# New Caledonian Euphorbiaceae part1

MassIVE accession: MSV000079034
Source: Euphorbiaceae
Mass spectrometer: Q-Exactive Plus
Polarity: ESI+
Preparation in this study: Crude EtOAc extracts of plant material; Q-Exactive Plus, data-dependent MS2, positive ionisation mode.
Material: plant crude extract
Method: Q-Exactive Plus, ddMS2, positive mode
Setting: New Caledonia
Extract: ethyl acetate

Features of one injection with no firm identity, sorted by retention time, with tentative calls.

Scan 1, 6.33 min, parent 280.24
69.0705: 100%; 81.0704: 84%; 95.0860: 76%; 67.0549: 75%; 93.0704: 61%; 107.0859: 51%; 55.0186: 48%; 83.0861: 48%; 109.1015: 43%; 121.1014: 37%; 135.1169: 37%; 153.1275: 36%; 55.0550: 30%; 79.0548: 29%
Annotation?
Small ions: 153.1275 C10H17O+, 135.1169 C10H15+, 121.1014 C9H13+, 109.1015 C8H13+, 107.0859 C8H11+, 95.0860 C7H11+, 93.0704 C7H9+, 83.0861 C6H11+, 81.0704 C6H9+, 79.0548 C6H7+, 69.0705 C5H9+, 67.0549 C5H7+, 55.0550 C4H7+, 55.0186 C3H3O+.

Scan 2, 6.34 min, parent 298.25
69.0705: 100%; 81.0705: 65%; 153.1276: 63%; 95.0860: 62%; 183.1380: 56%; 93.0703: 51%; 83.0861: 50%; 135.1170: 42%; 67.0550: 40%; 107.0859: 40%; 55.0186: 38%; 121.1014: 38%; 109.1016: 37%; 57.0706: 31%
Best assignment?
Small ions: 153.1276 C10H17O+, 135.1170 C10H15+, 121.1014 C9H13+, 109.1016 C8H13+, 107.0859 C8H11+, 95.0860 C7H11+, 93.0703 C7H9+, 83.0861 C6H11+, 81.0705 C6H9+, 69.0705 C5H9+, 67.0550 C5H7+, 57.0706 C4H9+, 55.0186 C3H3O+.

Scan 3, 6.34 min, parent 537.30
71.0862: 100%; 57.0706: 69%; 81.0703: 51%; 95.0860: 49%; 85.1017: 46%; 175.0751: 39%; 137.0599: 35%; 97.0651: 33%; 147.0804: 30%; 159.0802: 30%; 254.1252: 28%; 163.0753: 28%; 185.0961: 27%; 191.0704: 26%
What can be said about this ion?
Small ions: 97.0651 C6H9O+, 95.0860 C7H11+, 85.1017 C6H13+, 81.0703 C6H9+, 71.0862 C5H11+, 57.0706 C4H9+.

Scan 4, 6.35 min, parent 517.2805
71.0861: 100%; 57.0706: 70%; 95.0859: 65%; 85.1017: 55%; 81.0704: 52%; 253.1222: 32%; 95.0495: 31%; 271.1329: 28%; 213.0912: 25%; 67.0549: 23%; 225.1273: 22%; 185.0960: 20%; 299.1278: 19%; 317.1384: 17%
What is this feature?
Small ions: 95.0859 C7H11+, 95.0495 C6H7O+, 85.1017 C6H13+, 81.0704 C6H9+, 71.0861 C5H11+, 67.0549 C5H7+, 57.0706 C4H9+.

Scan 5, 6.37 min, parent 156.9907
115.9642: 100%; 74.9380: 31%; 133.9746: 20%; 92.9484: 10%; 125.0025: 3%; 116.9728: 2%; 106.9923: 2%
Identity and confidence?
Likely inorganic or metal-containing ion. Confidence 0.80.

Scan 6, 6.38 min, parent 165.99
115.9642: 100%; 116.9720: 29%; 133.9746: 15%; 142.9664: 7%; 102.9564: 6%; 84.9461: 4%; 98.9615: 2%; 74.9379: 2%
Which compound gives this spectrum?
Likely inorganic or metal-containing ion. Confidence 0.80.

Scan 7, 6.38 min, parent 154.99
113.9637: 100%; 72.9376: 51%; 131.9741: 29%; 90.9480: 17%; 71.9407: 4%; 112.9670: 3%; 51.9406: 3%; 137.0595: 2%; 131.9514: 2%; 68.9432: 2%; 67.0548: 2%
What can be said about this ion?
Likely inorganic or metal-containing ion. Confidence 0.80.

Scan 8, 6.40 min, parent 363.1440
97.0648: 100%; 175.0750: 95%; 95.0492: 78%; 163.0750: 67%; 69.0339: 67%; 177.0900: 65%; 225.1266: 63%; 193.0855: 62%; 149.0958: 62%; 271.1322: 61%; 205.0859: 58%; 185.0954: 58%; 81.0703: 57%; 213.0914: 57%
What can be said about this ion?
Small ions: 97.0648 C6H9O+, 95.0492 C6H7O+, 81.0703 C6H9+, 69.0339 C4H5O+.

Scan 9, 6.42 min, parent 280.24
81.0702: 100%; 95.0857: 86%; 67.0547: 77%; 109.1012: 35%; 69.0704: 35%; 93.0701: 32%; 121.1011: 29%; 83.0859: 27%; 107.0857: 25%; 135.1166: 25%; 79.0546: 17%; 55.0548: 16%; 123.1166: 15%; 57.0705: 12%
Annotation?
Small ions: 135.1166 C10H15+, 123.1166 C9H15+, 121.1011 C9H13+, 109.1012 C8H13+, 107.0857 C8H11+, 95.0857 C7H11+, 93.0701 C7H9+, 83.0859 C6H11+, 81.0702 C6H9+, 79.0546 C6H7+, 69.0704 C5H9+, 67.0547 C5H7+, 57.0705 C4H9+, 55.0548 C4H7+.

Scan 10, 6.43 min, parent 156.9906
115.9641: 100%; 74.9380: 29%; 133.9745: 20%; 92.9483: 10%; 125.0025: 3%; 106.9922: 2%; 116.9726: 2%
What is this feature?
Likely inorganic or metal-containing ion. Confidence 0.80.

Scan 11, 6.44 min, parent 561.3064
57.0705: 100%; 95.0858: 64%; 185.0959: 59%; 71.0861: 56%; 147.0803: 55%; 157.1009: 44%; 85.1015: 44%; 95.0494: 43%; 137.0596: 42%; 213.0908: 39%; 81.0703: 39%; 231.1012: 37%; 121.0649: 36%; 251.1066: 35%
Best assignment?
Small ions: 157.1009 C12H13+, 121.0649 C8H9O+, 95.0858 C7H11+, 95.0494 C6H7O+, 85.1015 C6H13+, 81.0703 C6H9+, 71.0861 C5H11+, 57.0705 C4H9+.

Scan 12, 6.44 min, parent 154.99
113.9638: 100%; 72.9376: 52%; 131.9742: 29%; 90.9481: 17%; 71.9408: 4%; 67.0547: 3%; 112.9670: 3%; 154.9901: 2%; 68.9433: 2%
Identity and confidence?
Likely inorganic or metal-containing ion. Confidence 0.80.

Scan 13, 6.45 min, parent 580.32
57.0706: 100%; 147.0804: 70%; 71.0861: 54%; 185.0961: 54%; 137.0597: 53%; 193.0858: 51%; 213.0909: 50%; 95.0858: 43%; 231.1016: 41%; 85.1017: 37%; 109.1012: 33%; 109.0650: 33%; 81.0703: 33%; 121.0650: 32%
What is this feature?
Tentative composition C31H47O10+. What was isolated is the M+1 isotope of that ion. Confidence 0.90.

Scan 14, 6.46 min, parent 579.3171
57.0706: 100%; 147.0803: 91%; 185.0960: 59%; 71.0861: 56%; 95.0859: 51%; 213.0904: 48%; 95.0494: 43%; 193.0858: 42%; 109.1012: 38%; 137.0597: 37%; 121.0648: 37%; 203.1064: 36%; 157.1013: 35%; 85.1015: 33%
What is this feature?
Small ions: 157.1013 C12H13+, 121.0648 C8H9O+, 109.1012 C8H13+, 95.0859 C7H11+, 95.0494 C6H7O+, 85.1015 C6H13+, 71.0861 C5H11+, 57.0706 C4H9+.

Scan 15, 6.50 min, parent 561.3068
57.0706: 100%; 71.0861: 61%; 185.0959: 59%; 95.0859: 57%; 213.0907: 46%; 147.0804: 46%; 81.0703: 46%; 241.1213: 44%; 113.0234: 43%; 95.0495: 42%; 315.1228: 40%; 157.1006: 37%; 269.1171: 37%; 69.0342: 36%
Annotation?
Small ions: 157.1006 C12H13+, 113.0234 C5H5O3+, 95.0859 C7H11+, 95.0495 C6H7O+, 81.0703 C6H9+, 71.0861 C5H11+, 69.0342 C4H5O+, 57.0706 C4H9+.

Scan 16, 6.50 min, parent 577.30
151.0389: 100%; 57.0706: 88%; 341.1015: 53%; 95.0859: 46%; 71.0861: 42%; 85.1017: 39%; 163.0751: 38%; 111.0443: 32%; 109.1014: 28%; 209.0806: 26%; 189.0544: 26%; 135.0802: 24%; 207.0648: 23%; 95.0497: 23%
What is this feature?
Small ions: 111.0443 C6H7O2+, 109.1014 C8H13+, 95.0859 C7H11+, 95.0497 C6H7O+, 85.1017 C6H13+, 71.0861 C5H11+, 57.0706 C4H9+.

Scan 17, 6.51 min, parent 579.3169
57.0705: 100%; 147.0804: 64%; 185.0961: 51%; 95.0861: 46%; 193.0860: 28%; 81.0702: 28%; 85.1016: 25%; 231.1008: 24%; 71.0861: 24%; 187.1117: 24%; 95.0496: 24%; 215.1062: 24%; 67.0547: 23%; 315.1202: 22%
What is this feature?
Small ions: 95.0861 C7H11+, 95.0496 C6H7O+, 85.1016 C6H13+, 81.0702 C6H9+, 71.0861 C5H11+, 67.0547 C5H7+, 57.0705 C4H9+.

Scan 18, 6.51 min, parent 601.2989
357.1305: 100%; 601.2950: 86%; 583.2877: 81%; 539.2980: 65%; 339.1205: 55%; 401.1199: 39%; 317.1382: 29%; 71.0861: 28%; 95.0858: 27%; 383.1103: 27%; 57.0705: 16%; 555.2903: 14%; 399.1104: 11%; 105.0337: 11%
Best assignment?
Small ions: 95.0858 C7H11+, 71.0861 C5H11+, 57.0705 C4H9+.

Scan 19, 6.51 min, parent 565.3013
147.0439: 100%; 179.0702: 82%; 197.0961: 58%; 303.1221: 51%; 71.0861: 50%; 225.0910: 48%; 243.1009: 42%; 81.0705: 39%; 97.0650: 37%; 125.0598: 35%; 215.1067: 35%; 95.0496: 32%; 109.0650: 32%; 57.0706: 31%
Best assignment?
Small ions: 125.0598 C7H9O2+, 109.0650 C7H9O+, 97.0650 C6H9O+, 95.0496 C6H7O+, 81.0705 C6H9+, 71.0861 C5H11+, 57.0706 C4H9+.

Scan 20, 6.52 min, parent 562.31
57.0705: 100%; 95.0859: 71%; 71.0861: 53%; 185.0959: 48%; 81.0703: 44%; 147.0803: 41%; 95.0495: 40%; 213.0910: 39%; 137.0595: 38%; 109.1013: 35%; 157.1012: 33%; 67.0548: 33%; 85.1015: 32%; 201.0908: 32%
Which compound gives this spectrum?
Small ions: 157.1012 C12H13+, 109.1013 C8H13+, 95.0859 C7H11+, 95.0495 C6H7O+, 85.1015 C6H13+, 81.0703 C6H9+, 71.0861 C5H11+, 67.0548 C5H7+, 57.0705 C4H9+.

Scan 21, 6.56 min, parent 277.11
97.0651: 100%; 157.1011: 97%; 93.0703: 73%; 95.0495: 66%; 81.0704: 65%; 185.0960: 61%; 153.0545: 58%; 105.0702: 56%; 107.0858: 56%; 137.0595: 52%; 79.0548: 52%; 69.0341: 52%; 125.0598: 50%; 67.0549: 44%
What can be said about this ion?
Small ions: 157.1011 C12H13+, 125.0598 C7H9O2+, 107.0858 C8H11+, 105.0702 C8H9+, 97.0651 C6H9O+, 95.0495 C6H7O+, 93.0703 C7H9+, 81.0704 C6H9+, 79.0548 C6H7+, 69.0341 C4H5O+, 67.0549 C5H7+.

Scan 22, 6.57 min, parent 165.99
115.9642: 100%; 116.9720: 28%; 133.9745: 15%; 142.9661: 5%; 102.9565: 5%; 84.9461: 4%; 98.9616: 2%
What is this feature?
Likely inorganic or metal-containing ion. Confidence 0.80.

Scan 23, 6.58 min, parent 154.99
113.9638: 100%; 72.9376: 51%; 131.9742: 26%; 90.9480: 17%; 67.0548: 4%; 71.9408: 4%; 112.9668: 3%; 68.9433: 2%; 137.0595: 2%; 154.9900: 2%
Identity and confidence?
Likely inorganic or metal-containing ion. Confidence 0.80.

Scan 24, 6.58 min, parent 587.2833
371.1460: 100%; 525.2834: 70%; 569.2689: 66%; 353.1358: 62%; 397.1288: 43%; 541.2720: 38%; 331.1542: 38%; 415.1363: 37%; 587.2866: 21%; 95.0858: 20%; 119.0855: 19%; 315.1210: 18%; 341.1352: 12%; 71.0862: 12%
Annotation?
Small ions: 119.0855 C9H11+, 95.0858 C7H11+, 71.0862 C5H11+.

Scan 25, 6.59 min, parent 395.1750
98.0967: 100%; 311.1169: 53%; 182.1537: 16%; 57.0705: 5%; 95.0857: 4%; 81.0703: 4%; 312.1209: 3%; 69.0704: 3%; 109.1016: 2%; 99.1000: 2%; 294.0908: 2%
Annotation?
Small ions: 98.0967 C6H12N+, 57.0705 C4H9+.

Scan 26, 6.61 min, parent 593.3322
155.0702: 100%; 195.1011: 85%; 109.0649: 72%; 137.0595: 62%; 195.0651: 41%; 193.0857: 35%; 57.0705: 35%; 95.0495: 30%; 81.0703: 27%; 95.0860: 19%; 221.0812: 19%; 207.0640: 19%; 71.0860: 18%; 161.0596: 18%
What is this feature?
Small ions: 109.0649 C7H9O+, 95.0860 C7H11+, 95.0495 C6H7O+, 81.0703 C6H9+, 71.0860 C5H11+, 57.0705 C4H9+.

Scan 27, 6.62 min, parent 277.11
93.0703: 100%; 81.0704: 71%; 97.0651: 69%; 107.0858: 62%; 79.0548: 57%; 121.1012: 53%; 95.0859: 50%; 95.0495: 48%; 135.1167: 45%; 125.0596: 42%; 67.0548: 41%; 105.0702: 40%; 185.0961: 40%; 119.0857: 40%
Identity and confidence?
Small ions: 135.1167 C10H15+, 121.1012 C9H13+, 119.0857 C9H11+, 107.0858 C8H11+, 105.0702 C8H9+, 97.0651 C6H9O+, 95.0859 C7H11+, 95.0495 C6H7O+, 93.0703 C7H9+, 81.0704 C6H9+, 79.0548 C6H7+, 67.0548 C5H7+.

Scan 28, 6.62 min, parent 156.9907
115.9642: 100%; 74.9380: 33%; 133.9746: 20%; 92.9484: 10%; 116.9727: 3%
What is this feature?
Likely inorganic or metal-containing ion. Confidence 0.80.

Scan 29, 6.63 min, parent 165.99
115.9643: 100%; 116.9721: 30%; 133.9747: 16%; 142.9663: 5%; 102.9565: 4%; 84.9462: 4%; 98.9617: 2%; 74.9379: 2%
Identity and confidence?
Likely inorganic or metal-containing ion. Confidence 0.80.
